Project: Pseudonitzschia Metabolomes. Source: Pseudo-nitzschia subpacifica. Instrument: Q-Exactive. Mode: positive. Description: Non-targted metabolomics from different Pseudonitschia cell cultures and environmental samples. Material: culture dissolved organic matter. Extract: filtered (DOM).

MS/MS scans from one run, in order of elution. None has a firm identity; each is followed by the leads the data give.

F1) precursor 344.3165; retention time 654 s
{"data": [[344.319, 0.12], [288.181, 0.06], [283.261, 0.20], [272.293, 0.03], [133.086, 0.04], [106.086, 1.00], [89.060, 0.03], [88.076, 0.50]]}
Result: Likely N,N-bis(2-hydroxyethyl)hexadecanamide, CCCCCCCCCCCCCCCC(=O)N(CCO)CCO or a close isomer (C20H41NO3, [M+H]+). (p = 0.77).
Possible structures for C20H41NO3 [M+H]+ (probability): N,N-bis(2-hydroxyethyl)hexadecanamide, CCCCCCCCCCCCCCCC(=O)N(CCO)CCO: 0.77 | other: 0.23
Peak formulas, by exact mass: 344.319 precursor | 106.086 C4H12NO2+ | 88.076 C4H10NO+

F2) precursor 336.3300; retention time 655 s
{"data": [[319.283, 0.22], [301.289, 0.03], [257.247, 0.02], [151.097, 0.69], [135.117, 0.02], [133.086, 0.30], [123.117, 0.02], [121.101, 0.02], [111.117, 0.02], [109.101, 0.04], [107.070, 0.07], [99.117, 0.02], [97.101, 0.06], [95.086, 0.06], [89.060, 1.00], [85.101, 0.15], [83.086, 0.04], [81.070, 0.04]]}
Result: Low-mass fragments fit 133.086 C6H13O3+, 107.070 C4H11O3+, 97.101 C7H13+, 95.086 C7H11+, 89.060 C4H9O2+, 85.101 C6H13+. Often a marker: 133.086 (polyethylene glycol unit), 89.060 (polyethylene glycol unit); isomers are possible. Formula: undetermined. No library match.

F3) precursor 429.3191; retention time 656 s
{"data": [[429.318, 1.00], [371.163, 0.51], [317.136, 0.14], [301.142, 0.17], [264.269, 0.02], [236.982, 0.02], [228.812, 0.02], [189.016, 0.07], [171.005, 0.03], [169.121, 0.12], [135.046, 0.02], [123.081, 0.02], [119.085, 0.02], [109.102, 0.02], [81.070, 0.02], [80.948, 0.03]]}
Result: Ion formula C22H46NaO6+; adduct and structure open. This ion alone may not settle the call.

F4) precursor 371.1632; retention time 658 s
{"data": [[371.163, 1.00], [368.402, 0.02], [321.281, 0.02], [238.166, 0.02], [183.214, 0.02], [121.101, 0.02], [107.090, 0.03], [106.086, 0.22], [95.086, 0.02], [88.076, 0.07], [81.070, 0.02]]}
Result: Low-mass fragments fit 121.101 C9H13+, 106.086 C4H12NO2+, 95.086 C7H11+, 88.076 C4H10NO+, 81.070 C6H9+. Formula candidates: C17H27N2O5S+, score 0.32. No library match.

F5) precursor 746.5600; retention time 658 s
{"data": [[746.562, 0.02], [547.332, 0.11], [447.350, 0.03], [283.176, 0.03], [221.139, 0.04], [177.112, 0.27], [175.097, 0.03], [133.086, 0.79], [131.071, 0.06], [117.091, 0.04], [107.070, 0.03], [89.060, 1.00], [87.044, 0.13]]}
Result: Ion formula probably C37H80NO13+. (p = 0.66).
Possible structures for C37H76O13 [M+NH4]+ (probability): CCCCCCCCCCCCCOCCOCCOCCOCCOCCOCCOCCOCCOCCOCCOCCOCCO: 0.16 | CCCCCCCCCCCC(C)OCCOCCOCCOCCOCCOCCOCCOCCOCCOCCOCCOCCO (in silico): 0.06 | other: 0.78
Peak formulas, by exact mass: 746.562 precursor | 547.332 C24H51O13+ | 177.112 C8H17O4+ | 133.086 C6H13O3+ | 131.071 C6H11O3+ | 89.060 C4H9O2+ | 87.044 C4H7O2+

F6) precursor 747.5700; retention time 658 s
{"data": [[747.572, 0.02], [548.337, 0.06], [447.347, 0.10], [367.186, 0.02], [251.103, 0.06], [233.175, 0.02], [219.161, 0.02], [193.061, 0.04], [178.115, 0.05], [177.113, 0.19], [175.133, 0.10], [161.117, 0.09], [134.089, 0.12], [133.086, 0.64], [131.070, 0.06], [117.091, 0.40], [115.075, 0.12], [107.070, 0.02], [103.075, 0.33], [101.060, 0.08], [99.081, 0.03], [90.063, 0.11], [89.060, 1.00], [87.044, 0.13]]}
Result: Low-mass fragments fit 161.117 C8H17O3+, 133.086 C6H13O3+, 131.070 C6H11O3+, 117.091 C6H13O2+, 115.075 C6H11O2+, 103.075 C5H11O2+, 101.060 C5H9O2+, 89.060 C4H9O2+, 87.044 C4H7O2+. Often a marker: 133.086 (polyethylene glycol unit), 89.060 (polyethylene glycol unit); isomers are possible. Formula: undetermined. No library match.

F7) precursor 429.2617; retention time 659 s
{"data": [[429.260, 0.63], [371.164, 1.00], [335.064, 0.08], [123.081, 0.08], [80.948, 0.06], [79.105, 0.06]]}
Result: Ion formula probably C24H38NaO5+. A better scan would help confirm this.

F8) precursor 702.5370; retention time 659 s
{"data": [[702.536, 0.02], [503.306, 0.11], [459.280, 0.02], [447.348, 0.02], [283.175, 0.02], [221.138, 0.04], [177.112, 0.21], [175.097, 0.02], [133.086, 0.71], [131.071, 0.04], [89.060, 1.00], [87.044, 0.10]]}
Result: Ion C35H76NO12+, likely [M+NH4]+ of C35H72O12; structure open. (p = 0.86).
Possible structures for C35H72O12 [M+NH4]+ (probability): CCCCCCCCCCCCCOCCOCCOCCOCCOCCOCCOCCOCCOCCOCCOCCO: 0.46 | CC(C)CCCCCCCCCCOCCOCCOCCOCCOCCOCCOCCOCCOCCOCCOCCO: 0.04 | other: 0.50
Peak formulas, by exact mass: 702.536 precursor | 503.306 C22H47O12+ | 177.112 C8H17O4+ | 133.086 C6H13O3+ | 89.060 C4H9O2+ | 87.044 C4H7O2+

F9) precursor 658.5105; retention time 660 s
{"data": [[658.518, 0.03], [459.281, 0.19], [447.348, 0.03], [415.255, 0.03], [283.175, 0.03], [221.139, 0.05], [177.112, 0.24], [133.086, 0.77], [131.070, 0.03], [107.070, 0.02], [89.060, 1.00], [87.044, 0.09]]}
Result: Ion C33H72NO11+, likely [M+NH4]+ of C33H68O11; structure open. (p = 0.78).
Possible structures for C33H68O11 [M+NH4]+ (probability): C13-Alcohol-10-ethoxylate, CCCCCCCCCCCCCOCCOCCOCCOCCOCCOCCOCCOCCOCCOCCO: 0.23 | CCCCCCCCCCCC(C)OCCOCCOCCOCCOCCOCCOCCOCCOCCOCCO: 0.20 | CC(C)CCCCCCCCCCOCCOCCOCCOCCOCCOCCOCCOCCOCCOCCO: 0.05 | other: 0.52
Peak formulas, by exact mass: 658.518 precursor | 459.281 C20H43O11+ | 221.139 C10H21O5+ | 177.112 C8H17O4+ | 133.086 C6H13O3+ | 89.060 C4H9O2+ | 87.044 C4H7O2+

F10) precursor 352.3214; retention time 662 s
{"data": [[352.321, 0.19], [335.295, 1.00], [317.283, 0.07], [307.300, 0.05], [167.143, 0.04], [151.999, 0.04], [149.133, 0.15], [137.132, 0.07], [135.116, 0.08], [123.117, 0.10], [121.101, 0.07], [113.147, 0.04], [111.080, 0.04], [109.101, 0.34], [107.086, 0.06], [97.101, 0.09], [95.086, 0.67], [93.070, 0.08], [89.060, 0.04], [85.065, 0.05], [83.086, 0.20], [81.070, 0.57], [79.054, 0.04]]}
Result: Tentatively the lipid FA 22:3 (C22H38O2, [M+NH4]+). (p = 0.54).
Peak formulas, by exact mass: 352.321 precursor | 335.295 C22H39O2+ loss of NH3 | 307.300 C21H39O+ loss of CH3NO | 167.143 C11H19O+ | 149.133 C11H17+ | 137.132 C10H17+ | 135.116 C10H15+ | 123.117 C9H15+ | 121.101 C9H13+ | 111.080 C7H11O+ | 109.101 C8H13+ | 107.086 C8H11+ | 97.101 C7H13+ | 95.086 C7H11+ | 93.070 C7H9+ | 85.065 C5H9O+ | 83.086 C6H11+ | 81.070 C6H9+ | 79.054 C6H7+

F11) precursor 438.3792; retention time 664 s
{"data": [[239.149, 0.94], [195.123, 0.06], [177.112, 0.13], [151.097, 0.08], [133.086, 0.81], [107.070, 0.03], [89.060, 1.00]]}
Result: Ion C23H52NO6+, likely [M+NH4]+ of C23H48O6; structure open. (p = 0.90).
Possible structures for C23H48O6 [M+NH4]+ (probability): 2-[2-[2-[2-(2-tridecoxyethoxy)ethoxy]ethoxy]ethoxy]ethanol, CCCCCCCCCCCCCOCCOCCOCCOCCOCCO: 0.20 | CCCCCCCCCCCC(C)OCCOCCOCCOCCOCCO (in silico): 0.11 | other: 0.69
Peak formulas, by exact mass: 239.149 C10H23O6+ | 195.123 C8H19O5+ | 151.097 C6H15O4+

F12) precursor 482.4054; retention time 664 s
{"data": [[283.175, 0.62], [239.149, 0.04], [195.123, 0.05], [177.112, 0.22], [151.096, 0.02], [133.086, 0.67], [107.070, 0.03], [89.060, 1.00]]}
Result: Ion C25H56NO7+, likely [M+NH4]+ of C25H52O7; structure open. (p = 0.89).
Possible structures for C25H52O7 [M+NH4]+ (probability): CCCCCCCCCCCCCOCCOCCOCCOCCOCCOCCO: 0.27 | CCCCCCCCCCCC(C)OCCOCCOCCOCCOCCOCCO (in silico): 0.08 | other: 0.65
Peak formulas, by exact mass: 283.175 C12H27O7+ | 239.149 C10H23O6+ | 195.123 C8H19O5+

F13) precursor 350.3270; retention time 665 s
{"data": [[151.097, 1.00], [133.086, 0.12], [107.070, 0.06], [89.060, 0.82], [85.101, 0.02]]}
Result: [M+NH4]+ of C19H40O4; a weak lead is 2-[2-(2-tridecoxyethoxy)ethoxy]ethanol, CCCCCCCCCCCCCOCCOCCOCCO or something close to it. Class: Organooxygen compounds. (p = 0.50).
Possible structures for C19H40O4 [M+NH4]+ (probability): 2-[2-(2-tridecoxyethoxy)ethoxy]ethanol, CCCCCCCCCCCCCOCCOCCOCCO: 0.50 | 2-[2-(2-tridecan-2-yloxyethoxy)ethoxy]ethanol, CCCCCCCCCCCC(C)OCCOCCOCCO: 0.09 | other: 0.41
Peak formulas, by exact mass: 151.097 C6H15O4+ | 107.070 C4H11O3+

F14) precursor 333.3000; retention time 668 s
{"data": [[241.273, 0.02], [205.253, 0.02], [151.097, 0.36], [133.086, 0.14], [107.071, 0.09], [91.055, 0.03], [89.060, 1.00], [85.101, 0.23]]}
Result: [M+H]+ of C19H40O4; a weak lead is 2-[2-(2-tridecoxyethoxy)ethoxy]ethanol, CCCCCCCCCCCCCOCCOCCOCCO or something close to it. (p = 0.62).
Possible structures for C19H40O4 [M+H]+ (probability): 2-[2-(2-tridecoxyethoxy)ethoxy]ethanol, CCCCCCCCCCCCCOCCOCCOCCO: 0.62 | 2-[2-[2-(11-methyldodecoxy)ethoxy]ethoxy]ethanol, CC(C)CCCCCCCCCCOCCOCCOCCO: 0.04 | other: 0.34
Peak formulas, by exact mass: 151.097 C6H15O4+ | 107.071 C4H11O3+ | 85.101 C6H13+

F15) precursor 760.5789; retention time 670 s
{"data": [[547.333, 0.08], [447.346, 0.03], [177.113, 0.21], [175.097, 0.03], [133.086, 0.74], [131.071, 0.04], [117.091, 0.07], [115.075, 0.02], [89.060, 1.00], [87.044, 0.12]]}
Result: [M+NH4]+ of C38H78O13; a weak lead is CCCCCCCCCCCCCCOCCOCCOCCOCCOCCOCCOCCOCCOCCOCCOCCOCCO or something close to it. Class: Organooxygen compounds. (p = 0.64).
Possible structures for C38H78O13 [M+NH4]+ (probability): CCCCCCCCCCCCCCOCCOCCOCCOCCOCCOCCOCCOCCOCCOCCOCCOCCO: 0.64 | other: 0.36
Peak formulas, by exact mass: 547.333 C24H51O13+ | 177.113 C8H17O4+ | 133.086 C6H13O3+ | 117.091 C6H13O2+ | 89.060 C4H9O2+ | 87.044 C4H7O2+

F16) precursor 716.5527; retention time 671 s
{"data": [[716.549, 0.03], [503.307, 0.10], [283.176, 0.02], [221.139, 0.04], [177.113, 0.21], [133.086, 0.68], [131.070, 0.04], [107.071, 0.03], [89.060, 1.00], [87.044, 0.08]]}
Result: Ion C36H78NO12+, likely [M+NH4]+ of C36H74O12; structure open. (p = 0.77).
Possible structures for C36H74O12 [M+NH4]+ (probability): CCCCCCCCCCCCCCOCCOCCOCCOCCOCCOCCOCCOCCOCCOCCOCCO: 0.46 | other: 0.54
Peak formulas, by exact mass: 716.549 precursor | 503.307 C22H47O12+ | 221.139 C10H21O5+ | 177.113 C8H17O4+ | 133.086 C6H13O3+ | 89.060 C4H9O2+ | 87.044 C4H7O2+
